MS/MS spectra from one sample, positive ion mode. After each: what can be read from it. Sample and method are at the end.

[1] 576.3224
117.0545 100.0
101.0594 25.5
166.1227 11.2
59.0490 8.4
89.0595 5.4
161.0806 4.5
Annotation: Tentatively COC(=O)COCCOCCOCCOCCOCCOCCOCCOCCOCCOCC(=O)OC (C24H46O14, [M+NH4]+). Likely class: Carboxylic acids and derivatives. It comes off at 9.2 min.
Assigned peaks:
  m/z 59.0490 C3H7O+
  m/z 89.0595 C4H9O2+
  m/z 101.0594 C5H9O2+
  m/z 117.0545 C5H9O3+
  m/z 161.0806 C7H13O4+
  m/z 166.1227 C10H16NO+
Possible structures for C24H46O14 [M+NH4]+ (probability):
  54% COC(=O)COCCOCCOCCOCCOCCOCCOCCOCCOCCOCC(=O)OC
  8% O=C(O)CCOCCOCCOCCOCCOCCOCCOCCOCCOCCOCCC(=O)O
  38% not listed

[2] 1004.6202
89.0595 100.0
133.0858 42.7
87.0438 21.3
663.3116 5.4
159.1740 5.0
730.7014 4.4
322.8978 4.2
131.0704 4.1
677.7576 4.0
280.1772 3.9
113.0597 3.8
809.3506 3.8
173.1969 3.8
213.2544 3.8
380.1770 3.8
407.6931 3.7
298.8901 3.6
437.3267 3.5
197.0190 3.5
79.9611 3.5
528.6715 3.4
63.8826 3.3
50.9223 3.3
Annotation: Likely OCCOCCOCCOCCOCCOCCOCCOCCOCCOCCOCCOCCOCCOCCOCCOCCOCCOCCOCCOCCOCCOCCO (C44H90O23, [M+NH4]+). It comes off at 9.3 min.
Assigned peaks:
  m/z 87.0438 C4H7O2+
  m/z 89.0595 C4H9O2+
  m/z 131.0704 C6H11O3+
  m/z 133.0858 C6H13O3+
  m/z 159.1740 C10H23O+
Possible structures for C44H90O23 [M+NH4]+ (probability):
  72% OCCOCCOCCOCCOCCOCCOCCOCCOCCOCCOCCOCCOCCOCCOCCOCCOCCOCCOCCOCCOCCOCCO
  28% not listed

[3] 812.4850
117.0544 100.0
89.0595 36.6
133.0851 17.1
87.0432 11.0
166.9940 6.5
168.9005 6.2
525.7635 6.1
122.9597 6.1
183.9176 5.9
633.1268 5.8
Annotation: Tentatively COC(=O)COCCOCCOCCOCCOCCOCCOCCOCCOCCOCCOCCOCCOCCOCCOCCOCCO (C35H70O19, [M+NH4]+). Likely class: Carboxylic acids and derivatives. It comes off at 9.4 min.
Assigned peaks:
  m/z 87.0432 C4H7O2+
  m/z 89.0595 C4H9O2+
  m/z 117.0544 C5H9O3+
  m/z 133.0851 C6H13O3+
Possible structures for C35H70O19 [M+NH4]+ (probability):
  62% COC(=O)COCCOCCOCCOCCOCCOCCOCCOCCOCCOCCOCCOCCOCCOCCOCCOCCO
  4% O=C(O)CCOCCOCCOCCOCCOCCOCCOCCOCCOCCOCCOCCOCCOCCOCCOCCOCCO
  34% not listed

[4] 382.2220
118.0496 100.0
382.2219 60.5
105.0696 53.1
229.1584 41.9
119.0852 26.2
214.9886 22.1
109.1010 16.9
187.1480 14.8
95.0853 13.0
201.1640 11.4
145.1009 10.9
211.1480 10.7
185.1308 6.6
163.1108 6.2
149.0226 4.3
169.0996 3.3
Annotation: Ion formula probably C20H32NO6+. It comes off at 9.4 min.
Assigned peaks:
  m/z 95.0853 C7H11+
  m/z 105.0696 C8H9+
  m/z 109.1010 C8H13+
  m/z 118.0496 C4H8NO3+
  m/z 119.0852 C9H11+
  m/z 145.1009 C11H13+
  m/z 149.0226 C8H5O3+
  m/z 163.1108 C11H15O+
  m/z 187.1480 C14H19+
  m/z 201.1640 C15H21+
  m/z 229.1584 C16H21O+
  m/z 382.2219 precursor

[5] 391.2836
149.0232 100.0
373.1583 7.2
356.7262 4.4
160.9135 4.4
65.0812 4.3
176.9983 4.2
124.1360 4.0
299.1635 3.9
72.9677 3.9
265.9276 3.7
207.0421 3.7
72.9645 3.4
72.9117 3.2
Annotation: Tentatively Diisooctyl phthalate, CC(C)CCCCCOC(=O)c1ccccc1C(=O)OCCCCCC(C)C or a related isomer (C24H38O4, [M+H]+). It comes off at 9.4 min.
Assigned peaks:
  m/z 149.0232 C8H5O3+

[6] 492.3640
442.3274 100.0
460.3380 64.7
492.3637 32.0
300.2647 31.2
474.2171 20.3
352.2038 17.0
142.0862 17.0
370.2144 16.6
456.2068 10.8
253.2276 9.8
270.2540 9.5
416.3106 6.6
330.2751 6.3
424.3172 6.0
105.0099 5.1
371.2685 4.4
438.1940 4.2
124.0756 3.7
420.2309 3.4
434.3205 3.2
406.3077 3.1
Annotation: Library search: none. No confident formula. Precursor loses CH4O to 460.3380. By mass alone: 142.0862 C7H12NO2+. It comes off at 9.3 min.

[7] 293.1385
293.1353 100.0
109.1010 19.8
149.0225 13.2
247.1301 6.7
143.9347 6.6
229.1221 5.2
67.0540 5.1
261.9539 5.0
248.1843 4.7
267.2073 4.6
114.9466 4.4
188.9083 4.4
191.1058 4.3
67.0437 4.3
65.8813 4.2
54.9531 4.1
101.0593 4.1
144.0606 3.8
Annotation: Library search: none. No confident formula. Precursor loses CH2O2 + H2O to 229.1221. By mass alone: 109.1010 C8H13+, 101.0593 C5H9O2+, 67.0540 C5H7+. It comes off at 9.3 min.

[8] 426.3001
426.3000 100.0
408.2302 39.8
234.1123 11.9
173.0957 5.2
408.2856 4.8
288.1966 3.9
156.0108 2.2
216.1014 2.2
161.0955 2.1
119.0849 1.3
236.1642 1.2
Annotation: Ion formula probably C27H40NO3+. This scan alone may not settle the call. It comes off at 9.4 min.

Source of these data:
Source given for the study: environmental samples
Acquired on: Q Exactive
Preparation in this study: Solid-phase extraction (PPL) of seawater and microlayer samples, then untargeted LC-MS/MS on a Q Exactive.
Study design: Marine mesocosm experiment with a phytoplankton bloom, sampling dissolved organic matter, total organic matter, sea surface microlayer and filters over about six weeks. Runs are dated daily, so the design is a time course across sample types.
This injection: setting: seaspray mesocosm; material: sea surface microlayer; extract: solid-phase extraction (PPL)
Data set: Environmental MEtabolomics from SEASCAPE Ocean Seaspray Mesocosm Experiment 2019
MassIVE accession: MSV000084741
